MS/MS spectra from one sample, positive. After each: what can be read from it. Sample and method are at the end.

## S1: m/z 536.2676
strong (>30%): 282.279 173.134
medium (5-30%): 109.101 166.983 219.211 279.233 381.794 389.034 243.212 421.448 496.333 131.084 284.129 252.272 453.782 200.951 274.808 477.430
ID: By mass alone: 109.101 C8H13+. Retention time: 9.8 min.

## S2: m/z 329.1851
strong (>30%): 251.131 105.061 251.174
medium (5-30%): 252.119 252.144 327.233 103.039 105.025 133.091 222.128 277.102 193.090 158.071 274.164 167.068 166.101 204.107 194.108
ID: Ion formula probably C19H25N2O3+. Retention time: 7.5 min.

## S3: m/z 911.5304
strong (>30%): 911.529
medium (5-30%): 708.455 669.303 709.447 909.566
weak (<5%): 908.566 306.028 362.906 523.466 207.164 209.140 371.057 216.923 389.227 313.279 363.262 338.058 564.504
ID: Precursor loses C8H13NO5 to 708.455. Retention time: 12.2 min.

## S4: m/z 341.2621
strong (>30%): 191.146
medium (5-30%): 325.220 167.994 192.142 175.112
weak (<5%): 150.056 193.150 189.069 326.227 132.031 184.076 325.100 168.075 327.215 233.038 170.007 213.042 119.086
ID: Tentative formulas, best first: C19H37N2OS+, score 0.23. Retention time: 6.8 min.

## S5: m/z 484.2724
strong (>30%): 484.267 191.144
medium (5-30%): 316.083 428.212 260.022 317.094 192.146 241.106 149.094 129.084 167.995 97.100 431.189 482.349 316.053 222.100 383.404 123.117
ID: Precursor loses C4H8 to 428.212. By mass alone: 123.117 C9H15+, 97.100 C7H13+. Retention time: 9.3 min.

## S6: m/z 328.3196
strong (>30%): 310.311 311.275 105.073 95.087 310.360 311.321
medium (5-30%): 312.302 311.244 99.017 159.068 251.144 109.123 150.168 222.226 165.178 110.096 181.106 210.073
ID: Ion formula probably C20H42NO2+. Much of the strong signal is not assigned to this ion. Retention time: 7.5 min.

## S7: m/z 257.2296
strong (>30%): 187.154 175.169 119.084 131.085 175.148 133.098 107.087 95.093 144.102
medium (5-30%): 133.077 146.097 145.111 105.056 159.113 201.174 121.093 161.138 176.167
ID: Unknown. Retention time: 7.1 min.

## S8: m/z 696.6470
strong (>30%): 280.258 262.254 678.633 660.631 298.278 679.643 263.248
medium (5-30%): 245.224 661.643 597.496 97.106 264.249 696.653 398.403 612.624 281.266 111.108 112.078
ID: Ion formula probably C43H86NO5+. Much of the strong signal is not assigned to this ion. Retention time: 9.0 min.

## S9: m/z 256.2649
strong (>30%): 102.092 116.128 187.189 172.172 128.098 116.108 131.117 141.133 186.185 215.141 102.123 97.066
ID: Ion formula probably C16H34NO+. The call may need more than this one scan. Retention time: 8.3 min.

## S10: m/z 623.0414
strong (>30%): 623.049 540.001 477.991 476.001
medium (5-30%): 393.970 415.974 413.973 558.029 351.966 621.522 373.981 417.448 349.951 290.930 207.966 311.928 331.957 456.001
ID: Not annotated. Retention time: 10.6 min.

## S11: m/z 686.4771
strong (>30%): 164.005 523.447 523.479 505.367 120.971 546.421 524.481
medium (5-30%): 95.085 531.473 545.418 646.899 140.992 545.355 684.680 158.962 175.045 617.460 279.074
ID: By mass alone: 95.085 C7H11+. Retention time: 11.3 min.

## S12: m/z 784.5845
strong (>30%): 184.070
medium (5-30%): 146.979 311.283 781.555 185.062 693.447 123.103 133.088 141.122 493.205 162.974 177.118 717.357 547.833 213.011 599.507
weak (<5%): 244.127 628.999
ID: Ion formula probably C44H83NO8P+. Retention time: 7.2 min.

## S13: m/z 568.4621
strong (>30%): 368.354 [C23H46NO2+]
medium (5-30%): 311.297 [C20H39O2+] 369.363 123.118 312.298 102.092 [C5H12NO+] 394.379
weak (<5%): 328.323 368.262 313.299 284.199 128.108 95.094 241.103 326.306 395.363 103.096 170.967
ID: Ion C33H62NO6+, likely [M+H]+ of C33H61NO6; structure open. Retention time: 7.4 min.
Chance of each structure for C33H61NO6 [M+H]+: CCCCCCCCCCCCCCCCCC(=O)OCCN1C(C)(C)CC(OC(=O)CCC(=O)O)CC1(C)C (in silico): 0.22; none of these: 0.78

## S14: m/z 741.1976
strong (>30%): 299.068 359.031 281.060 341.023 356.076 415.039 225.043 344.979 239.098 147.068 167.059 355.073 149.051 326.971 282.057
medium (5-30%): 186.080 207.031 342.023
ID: Likely siloxane background ion. This scan alone may not settle the call. Retention time: 9.1 min.

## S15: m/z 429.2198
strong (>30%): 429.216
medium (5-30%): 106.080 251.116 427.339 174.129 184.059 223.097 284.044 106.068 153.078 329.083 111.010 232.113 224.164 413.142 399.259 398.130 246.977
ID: Ion formula probably C30H30NaO+. Another ion of the same compound would help confirm this. Much of the strong signal is not assigned to this ion. Retention time: 7.5 min.

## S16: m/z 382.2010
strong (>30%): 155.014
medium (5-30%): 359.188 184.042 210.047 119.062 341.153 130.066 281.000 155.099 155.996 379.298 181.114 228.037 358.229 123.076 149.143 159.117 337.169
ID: By mass alone: 159.117 C12H15+, 130.066 C9H8N+. Retention time: 6.9 min.

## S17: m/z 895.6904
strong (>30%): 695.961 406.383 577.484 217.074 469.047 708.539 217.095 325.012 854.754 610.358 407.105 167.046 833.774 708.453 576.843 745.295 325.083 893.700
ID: Ion formula probably C51H96N2O8P+. Retention time: 11.3 min.

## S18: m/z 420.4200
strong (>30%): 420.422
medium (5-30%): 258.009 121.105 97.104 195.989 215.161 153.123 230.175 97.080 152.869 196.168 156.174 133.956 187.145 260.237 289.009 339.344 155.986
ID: By mass alone: 156.174 C10H22N+. Retention time: 9.4 min.

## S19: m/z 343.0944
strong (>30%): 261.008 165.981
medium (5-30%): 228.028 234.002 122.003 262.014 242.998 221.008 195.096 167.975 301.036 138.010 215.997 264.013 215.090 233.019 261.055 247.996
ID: Tentative formulas, best first: C14H19N2O6S+, score 0.14. Retention time: 5.8 min.

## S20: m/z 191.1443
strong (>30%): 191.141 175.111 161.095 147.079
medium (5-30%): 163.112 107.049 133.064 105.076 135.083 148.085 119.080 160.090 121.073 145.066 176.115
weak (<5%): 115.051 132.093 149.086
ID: Precursor loses C4H8 to 135.083. Retention time: 6.8 min.

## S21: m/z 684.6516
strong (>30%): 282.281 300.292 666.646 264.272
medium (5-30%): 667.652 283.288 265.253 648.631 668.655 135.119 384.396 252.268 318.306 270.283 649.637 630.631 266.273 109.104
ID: Composition C42H86NO5+; not identified further. This scan alone may not settle the call. Retention time: 9.3 min.

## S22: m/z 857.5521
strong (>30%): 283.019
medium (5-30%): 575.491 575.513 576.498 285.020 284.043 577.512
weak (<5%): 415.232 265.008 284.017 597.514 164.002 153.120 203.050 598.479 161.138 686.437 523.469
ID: Tentatively the lipid PI O-35:2 (C44H83O12P, [M+Na]+). Retention time: 12.2 min.

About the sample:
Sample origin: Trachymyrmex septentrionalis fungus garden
Acquired on: maXis
Study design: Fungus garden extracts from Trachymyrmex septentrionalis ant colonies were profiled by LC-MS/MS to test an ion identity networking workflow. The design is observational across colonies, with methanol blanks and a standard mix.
Extract: dichloromethane-methanol 2:1
Material: fungus garden
Latitude and longitude as deposited: 34.58 N, 78.45 W
Method: reverse phase C18, ESI positive, maXis Q-TOF
Title: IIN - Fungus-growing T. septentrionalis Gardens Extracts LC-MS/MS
